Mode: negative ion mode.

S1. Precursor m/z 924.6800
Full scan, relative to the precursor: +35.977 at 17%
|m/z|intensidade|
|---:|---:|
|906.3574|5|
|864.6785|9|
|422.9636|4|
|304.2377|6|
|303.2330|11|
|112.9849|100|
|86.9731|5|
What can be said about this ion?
Ion formula probably C50H95NNaO12-. Another ion of the same compound would help confirm this. RT 13.4 min. Collision energy 25.

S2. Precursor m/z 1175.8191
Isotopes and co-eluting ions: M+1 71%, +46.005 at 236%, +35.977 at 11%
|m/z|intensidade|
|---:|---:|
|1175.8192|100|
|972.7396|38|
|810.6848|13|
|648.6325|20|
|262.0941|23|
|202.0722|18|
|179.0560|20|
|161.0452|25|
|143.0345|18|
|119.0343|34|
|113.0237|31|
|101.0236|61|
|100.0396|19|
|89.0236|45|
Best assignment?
The ion is C62H115N2O18-. RT 13.4 min. Collision energy 25.

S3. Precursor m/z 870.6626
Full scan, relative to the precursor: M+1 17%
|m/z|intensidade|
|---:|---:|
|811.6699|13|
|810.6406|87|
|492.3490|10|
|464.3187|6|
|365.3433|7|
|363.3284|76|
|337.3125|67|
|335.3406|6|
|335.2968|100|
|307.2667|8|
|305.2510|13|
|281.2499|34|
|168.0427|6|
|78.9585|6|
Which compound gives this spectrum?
Tentatively the lipid PC O-40:3 (C48H92NO7P, [M+HCOO]-). A better scan would help confirm this. RT 13.4 min. Collision energy 25.
Peaks:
810.6406 = C47H89NO7P- loss of C2H4O2
464.3187 = C30H42NO3-
365.3433 = C24H45O2-
363.3284 = C24H43O2-
337.3125 = C22H41O2-
335.2968 = C22H39O2-
281.2499 = C18H33O2-
168.0427 = C4H11NO4P-
78.9585 = O3P-

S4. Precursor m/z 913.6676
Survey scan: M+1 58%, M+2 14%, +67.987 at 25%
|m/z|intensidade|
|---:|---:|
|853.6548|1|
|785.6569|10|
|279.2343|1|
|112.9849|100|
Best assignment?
Ion formula probably C48H95N2NaO10P-. Another ion of the same compound would help confirm this. RT 13.3 min. Collision energy 25.

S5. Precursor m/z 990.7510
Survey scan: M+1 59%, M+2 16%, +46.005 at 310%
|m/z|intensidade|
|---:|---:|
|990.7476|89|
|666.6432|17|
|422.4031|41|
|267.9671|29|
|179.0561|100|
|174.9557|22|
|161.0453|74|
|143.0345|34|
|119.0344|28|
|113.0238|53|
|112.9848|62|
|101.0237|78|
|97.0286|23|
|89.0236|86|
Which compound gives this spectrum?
Ion formula probably C54H104NO14-. Another ion of the same compound would help confirm this. RT 13.3 min. Collision energy 25.

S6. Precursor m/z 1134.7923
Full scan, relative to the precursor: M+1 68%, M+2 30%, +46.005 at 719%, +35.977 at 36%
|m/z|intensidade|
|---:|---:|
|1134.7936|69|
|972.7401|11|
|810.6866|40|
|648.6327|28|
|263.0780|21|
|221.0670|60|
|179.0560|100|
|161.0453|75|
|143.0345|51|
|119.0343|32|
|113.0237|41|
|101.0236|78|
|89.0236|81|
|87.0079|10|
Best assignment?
Tentatively CCCCCCCCCCCCCC=CC(O)C(COC1OC(COC2OC(CO)C(OC3OC(CO)C(O)C(O)C3O)C(O)C2O)C(O)C(O)C1O)NC(=O)CCCCCCCCCCCCCCCCCCCCCCC or a related isomer (C60H113NO18, [M-H]-). RT 13.5 min. Collision energy 25.
Peaks:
1134.7936 = C60H112NO18- precursor
972.7401 = C54H102NO13- loss of C6H10O5
810.6866 = C48H92NO8-
648.6327 = C42H82NO3-
263.0780 = C10H15O8-
221.0670 = C8H13O7-
179.0560 = C6H11O6-
161.0453 = C6H9O5-
143.0345 = C6H7O4-
Chance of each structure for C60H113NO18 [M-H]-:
CCCCCCCCCCCCCC=CC(O)C(COC1OC(CO)C(OC2OC(CO)C(OC3OC(CO)C(O)C(O)C3O)C(O)C2O)C(O)C1O)NC(=O)CCCCCCCCCCCCCCCCCCCCCCC, p=5%
CCCCCCCCCCCCCC=CC(O)C(COC1OC(CO)C(O)C(OC2OC(CO)C(O)C(O)C2O)C1OC1OC(CO)C(O)C(O)C1O)NC(=O)CCCCCCCCCCCCCCCCCCCCCCC, p=4%
CCCCCCCCCCCCCC=CC(O)C(COC1OC(COC2OC(CO)C(OC3OC(CO)C(O)C(O)C3O)C(O)C2O)C(O)C(O)C1O)NC(=O)CCCCCCCCCCCCCCCCCCCCCCC, p=3%
other, p=88%

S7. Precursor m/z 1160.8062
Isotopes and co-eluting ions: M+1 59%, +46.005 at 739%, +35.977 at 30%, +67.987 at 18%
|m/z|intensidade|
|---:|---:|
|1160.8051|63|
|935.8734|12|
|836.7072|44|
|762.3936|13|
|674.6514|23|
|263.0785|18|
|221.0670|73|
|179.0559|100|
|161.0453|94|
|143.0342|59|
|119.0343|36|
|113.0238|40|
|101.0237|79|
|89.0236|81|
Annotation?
Tentatively iGb3Cer d18:1/26:1, CCCCCCCCC=CCCCCCCCCCCCCCCCC(=O)NC(COC1OC(CO)C(OC2OC(CO)C(O)C(OC3OC(CO)C(O)C(O)C3O)C2O)C(O)C1O)C(O)C=CCCCCCCCCCCCCC or a related isomer (C62H115NO18, [M-H]-). RT 13.4 min. Collision energy 25.
Peaks:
1160.8051 = C62H114NO18- precursor
762.3936 = C36H60NO16-
263.0785 = C10H15O8-
221.0670 = C8H13O7-
179.0559 = C6H11O6-
161.0453 = C6H9O5-
113.0238 = C5H5O3-

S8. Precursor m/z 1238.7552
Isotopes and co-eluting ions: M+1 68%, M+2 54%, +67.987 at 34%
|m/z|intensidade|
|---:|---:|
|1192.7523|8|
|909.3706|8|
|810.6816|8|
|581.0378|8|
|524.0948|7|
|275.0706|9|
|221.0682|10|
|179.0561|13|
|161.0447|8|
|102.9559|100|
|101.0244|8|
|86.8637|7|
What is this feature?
Ion formula probably C61H114ClNNaO20-. Another ion of the same compound would help confirm this. RT 13.5 min. Collision energy 25.

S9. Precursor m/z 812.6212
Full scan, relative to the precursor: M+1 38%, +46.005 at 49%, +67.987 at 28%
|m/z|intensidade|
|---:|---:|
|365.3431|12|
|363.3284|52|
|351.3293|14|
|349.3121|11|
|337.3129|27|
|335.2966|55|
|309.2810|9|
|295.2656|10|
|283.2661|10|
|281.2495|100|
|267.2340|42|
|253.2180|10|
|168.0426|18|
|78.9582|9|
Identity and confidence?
Likely formula C46H88NO8P ([M-H]-, ion C46H87NO8P-). RT 13.6 min. Collision energy 25.
Peaks:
365.3431 = C24H45O2-
363.3284 = C24H43O2-
349.3121 = C23H41O2-
337.3129 = C22H41O2-
335.2966 = C22H39O2-
309.2810 = C20H37O2-
295.2656 = C19H35O2-
281.2495 = C18H33O2-
267.2340 = C17H31O2-
253.2180 = C16H29O2-
168.0426 = C8H8O4-•

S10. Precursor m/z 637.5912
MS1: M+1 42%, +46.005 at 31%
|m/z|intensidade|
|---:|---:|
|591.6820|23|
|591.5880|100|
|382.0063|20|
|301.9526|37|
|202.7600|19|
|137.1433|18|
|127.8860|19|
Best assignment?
Ion formula probably C39H77N2O4-. Some main peaks are unassigned, so the spectrum may be mixed. RT 13.5 min. Collision energy 25.

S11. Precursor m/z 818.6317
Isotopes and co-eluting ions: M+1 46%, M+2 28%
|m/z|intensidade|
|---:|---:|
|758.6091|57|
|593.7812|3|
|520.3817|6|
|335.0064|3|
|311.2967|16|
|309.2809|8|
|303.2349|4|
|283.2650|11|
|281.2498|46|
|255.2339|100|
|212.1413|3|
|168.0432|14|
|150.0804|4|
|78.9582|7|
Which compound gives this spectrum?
Tentatively the lipid PC O-36:1 (C44H88NO7P, [M+HCOO]-). RT 13.3 min. Collision energy 25.
Peaks:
758.6091 = C43H85NO7P- loss of C2H4O2
311.2967 = C20H39O2-
309.2809 = C20H37O2-
283.2650 = C18H35O2-
281.2498 = C18H33O2-
255.2339 = C16H31O2-
168.0432 = C4H11NO4P-

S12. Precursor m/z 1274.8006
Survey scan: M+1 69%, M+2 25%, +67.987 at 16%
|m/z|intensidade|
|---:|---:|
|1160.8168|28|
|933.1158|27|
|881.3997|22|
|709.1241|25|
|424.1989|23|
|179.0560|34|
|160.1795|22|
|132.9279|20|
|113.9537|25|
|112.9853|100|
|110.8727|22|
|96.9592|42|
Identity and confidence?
Ion formula probably C64H115F3NO20-. Another ion of the same compound would help confirm this. RT 13.4 min. Collision energy 25.

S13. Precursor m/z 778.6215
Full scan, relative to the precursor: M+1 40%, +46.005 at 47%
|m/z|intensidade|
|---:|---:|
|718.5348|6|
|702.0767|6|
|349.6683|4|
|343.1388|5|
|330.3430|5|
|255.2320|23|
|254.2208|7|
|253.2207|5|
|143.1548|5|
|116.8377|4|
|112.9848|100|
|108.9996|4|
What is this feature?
The ion is C44H83F3NO6-. Another ion of the same compound would help confirm this. RT 13.5 min. Collision energy 25.

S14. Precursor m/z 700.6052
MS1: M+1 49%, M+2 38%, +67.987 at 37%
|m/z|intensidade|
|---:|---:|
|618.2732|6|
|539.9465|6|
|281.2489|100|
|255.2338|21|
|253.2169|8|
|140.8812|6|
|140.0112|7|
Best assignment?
Tentatively the lipid Cer 42:1;O3 (C42H83NO4, [M+Cl]-). Another ion of the same compound would help confirm this. RT 13.5 min. Collision energy 25.
Peaks:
281.2489 = C18H33O2-
255.2338 = C16H31O2-

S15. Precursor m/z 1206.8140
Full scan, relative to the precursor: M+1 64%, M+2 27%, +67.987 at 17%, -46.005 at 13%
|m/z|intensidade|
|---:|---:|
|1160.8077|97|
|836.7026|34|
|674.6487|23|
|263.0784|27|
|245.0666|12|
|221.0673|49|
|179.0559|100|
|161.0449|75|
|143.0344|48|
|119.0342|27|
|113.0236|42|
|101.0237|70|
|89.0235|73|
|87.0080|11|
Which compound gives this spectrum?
Ion formula probably C63H116NO20-. Another ion of the same compound would help confirm this. RT 13.4 min. Collision energy 25.

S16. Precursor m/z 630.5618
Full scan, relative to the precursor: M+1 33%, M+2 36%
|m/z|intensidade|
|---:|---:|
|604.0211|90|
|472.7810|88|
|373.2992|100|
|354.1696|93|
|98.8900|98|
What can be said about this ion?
The ion is C38H77ClNO3-. Another ion of the same compound would help confirm this. Some main peaks are unassigned, so the spectrum may be mixed. RT 13.5 min. Collision energy 25.

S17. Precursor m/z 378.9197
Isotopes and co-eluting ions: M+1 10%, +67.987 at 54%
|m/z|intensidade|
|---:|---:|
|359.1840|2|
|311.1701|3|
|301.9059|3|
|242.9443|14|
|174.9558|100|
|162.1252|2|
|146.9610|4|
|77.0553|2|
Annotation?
Reads as inorganic or metal-containing ion. RT 13.6 min. Collision energy 25.

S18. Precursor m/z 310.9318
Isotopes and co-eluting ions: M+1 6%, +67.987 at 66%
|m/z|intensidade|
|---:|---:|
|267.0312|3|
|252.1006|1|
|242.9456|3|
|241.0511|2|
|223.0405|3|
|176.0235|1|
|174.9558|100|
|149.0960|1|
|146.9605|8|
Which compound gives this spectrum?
Reads as inorganic or metal-containing ion. RT 13.5 min. Collision energy 25.

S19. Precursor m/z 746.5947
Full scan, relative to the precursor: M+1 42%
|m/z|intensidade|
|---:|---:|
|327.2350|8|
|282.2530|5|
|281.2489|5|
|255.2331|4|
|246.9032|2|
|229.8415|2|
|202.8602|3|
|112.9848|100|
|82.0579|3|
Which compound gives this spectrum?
The ion is C43H79F3NO5-. Another ion of the same compound would help confirm this. RT 13.5 min. Collision energy 25.

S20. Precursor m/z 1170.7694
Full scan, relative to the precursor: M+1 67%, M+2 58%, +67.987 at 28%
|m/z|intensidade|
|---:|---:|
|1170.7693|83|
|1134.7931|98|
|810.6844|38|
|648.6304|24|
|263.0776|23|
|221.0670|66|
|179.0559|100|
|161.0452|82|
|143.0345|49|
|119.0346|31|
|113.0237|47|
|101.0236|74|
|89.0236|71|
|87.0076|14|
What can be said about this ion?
Tentatively CCCCCCCCCCCCCC=CC(O)C(COC1OC(COC2OC(CO)C(OC3OC(CO)C(O)C(O)C3O)C(O)C2O)C(O)C(O)C1O)NC(=O)CCCCCCCCCCCCCCCCCCCCCCC or a related isomer (C60H113NO18, [M+Cl]-). RT 13.5 min. Collision energy 25.
Peaks:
1170.7693 = C60H113ClNO18- precursor
1134.7931 = C60H112NO18- loss of HCl
810.6844 = C48H92NO8-
263.0776 = C10H15O8-
221.0670 = C8H13O7-
179.0559 = C6H11O6-
161.0452 = C6H9O5-
143.0345 = C6H7O4-
119.0346 = C4H7O4-
Chance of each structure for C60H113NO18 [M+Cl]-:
CCCCCCCCCCCCCC=CC(O)C(COC1OC(CO)C(OC2OC(CO)C(OC3OC(CO)C(O)C(O)C3O)C(O)C2O)C(O)C1O)NC(=O)CCCCCCCCCCCCCCCCCCCCCCC, p=13%
CCCCCCCCCCCCCC=CC(O)C(COC1OC(COC2OC(CO)C(OC3OC(CO)C(O)C(O)C3O)C(O)C2O)C(O)C(O)C1O)NC(=O)CCCCCCCCCCCCCCCCCCCCCCC, p=9%
other, p=78%

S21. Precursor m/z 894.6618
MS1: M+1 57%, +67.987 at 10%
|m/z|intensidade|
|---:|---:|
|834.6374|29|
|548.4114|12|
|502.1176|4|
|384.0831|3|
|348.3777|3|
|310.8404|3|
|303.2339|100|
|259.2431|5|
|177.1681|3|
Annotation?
Tentatively the lipid PC O-42:5 (C50H92NO7P, [M+HCOO]-). RT 13.3 min. Collision energy 25.
Peaks:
548.4114 = C29H59NO6P-
303.2339 = C20H31O2-
259.2431 = C19H31-

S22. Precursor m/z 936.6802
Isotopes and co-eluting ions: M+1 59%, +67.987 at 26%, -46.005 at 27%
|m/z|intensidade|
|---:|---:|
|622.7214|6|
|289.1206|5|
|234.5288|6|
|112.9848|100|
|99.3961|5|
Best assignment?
Ion formula probably C51H95NNaO12-. Another ion of the same compound would help confirm this. RT 13.6 min. Collision energy 25.

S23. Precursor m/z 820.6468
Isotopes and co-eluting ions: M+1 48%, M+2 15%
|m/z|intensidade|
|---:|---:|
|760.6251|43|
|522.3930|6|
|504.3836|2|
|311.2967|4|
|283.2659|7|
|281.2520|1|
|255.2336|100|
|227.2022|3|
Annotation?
Tentatively the lipid PC O-36:0 (C44H90NO7P, [M+HCOO]-). RT 13.4 min. Collision energy 25.
Peaks:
760.6251 = C43H87NO7P- loss of C2H4O2
522.3930 = C27H57NO6P-
283.2659 = C18H35O2-
255.2336 = C16H31O2-

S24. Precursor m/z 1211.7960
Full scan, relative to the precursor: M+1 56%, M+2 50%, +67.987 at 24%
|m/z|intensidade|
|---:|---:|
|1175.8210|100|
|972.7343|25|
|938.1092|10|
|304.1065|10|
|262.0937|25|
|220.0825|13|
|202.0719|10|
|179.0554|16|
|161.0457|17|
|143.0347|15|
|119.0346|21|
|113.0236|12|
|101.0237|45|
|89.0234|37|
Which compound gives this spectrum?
Likely formula C62H116N2O18 ([M+Cl]-, ion C62H116ClN2O18-). RT 13.4 min. Collision energy 25.
Peaks:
1175.8210 = C62H115N2O18- loss of HCl
304.1065 = C15H16N2O5-•
262.0937 = C10H16NO7-
220.0825 = C8H14NO6-
202.0719 = C8H12NO5-
161.0457 = C6H9O5-
143.0347 = C6H7O4-
119.0346 = C4H7O4-
101.0237 = C4H5O3-

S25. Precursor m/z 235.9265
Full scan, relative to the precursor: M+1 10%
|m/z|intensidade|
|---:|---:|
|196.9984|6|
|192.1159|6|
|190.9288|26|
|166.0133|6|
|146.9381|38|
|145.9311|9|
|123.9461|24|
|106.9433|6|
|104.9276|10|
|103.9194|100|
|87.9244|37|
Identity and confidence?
Reads as inorganic or metal-containing ion. RT 13.3 min. Collision energy 25.

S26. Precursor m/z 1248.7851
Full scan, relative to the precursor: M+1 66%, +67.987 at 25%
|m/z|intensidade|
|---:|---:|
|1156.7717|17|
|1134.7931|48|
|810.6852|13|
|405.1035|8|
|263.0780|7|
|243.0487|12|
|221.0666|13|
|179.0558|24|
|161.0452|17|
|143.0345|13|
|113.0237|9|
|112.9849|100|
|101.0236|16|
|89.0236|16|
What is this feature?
The ion is C62H115NNaO22-. Another ion of the same compound would help confirm this. RT 13.5 min. Collision energy 25.
Peaks:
1156.7717 = C60H111NNaO18- loss of C2H4O4
1134.7931 = C60H112NO18- loss of C2H3NaO4
810.6852 = C48H92NO8-
405.1035 = C14H22NaO12-
263.0780 = C10H15O8-
243.0487 = C8H12NaO7-
221.0666 = C8H13O7-
179.0558 = C6H11O6-
161.0452 = C6H9O5-
143.0345 = C6H7O4-

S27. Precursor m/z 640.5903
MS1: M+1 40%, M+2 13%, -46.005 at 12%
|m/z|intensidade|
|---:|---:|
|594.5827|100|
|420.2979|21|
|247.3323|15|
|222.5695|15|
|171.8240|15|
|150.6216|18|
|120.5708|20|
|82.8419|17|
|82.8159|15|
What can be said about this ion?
The ion is C39H78NO5-. Some main peaks are unassigned, so the spectrum may be mixed. RT 13.4 min. Collision energy 25.

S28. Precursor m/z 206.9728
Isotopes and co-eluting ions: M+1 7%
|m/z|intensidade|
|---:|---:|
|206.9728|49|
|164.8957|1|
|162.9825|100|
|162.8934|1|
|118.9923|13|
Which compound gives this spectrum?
Reads as inorganic or metal-containing ion. RT 13.4 min. Collision energy 25.

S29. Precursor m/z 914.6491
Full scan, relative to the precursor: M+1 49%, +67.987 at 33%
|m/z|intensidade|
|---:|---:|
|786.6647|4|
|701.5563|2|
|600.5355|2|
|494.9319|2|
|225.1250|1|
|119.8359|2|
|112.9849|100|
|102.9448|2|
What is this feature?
Ion formula probably C48H94NNaO11P-. Another ion of the same compound would help confirm this. RT 13.5 min. Collision energy 25.

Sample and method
Species: Homo sapiens
Instrument: ABI Sciex 6600 TripleTOF
Preparation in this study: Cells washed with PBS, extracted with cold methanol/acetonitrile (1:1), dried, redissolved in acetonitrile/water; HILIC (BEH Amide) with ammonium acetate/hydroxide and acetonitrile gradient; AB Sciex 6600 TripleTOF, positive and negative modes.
Genotype: circLARP2 knockout
Strain: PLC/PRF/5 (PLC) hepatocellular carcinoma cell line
Material: Cultured cells
Sample: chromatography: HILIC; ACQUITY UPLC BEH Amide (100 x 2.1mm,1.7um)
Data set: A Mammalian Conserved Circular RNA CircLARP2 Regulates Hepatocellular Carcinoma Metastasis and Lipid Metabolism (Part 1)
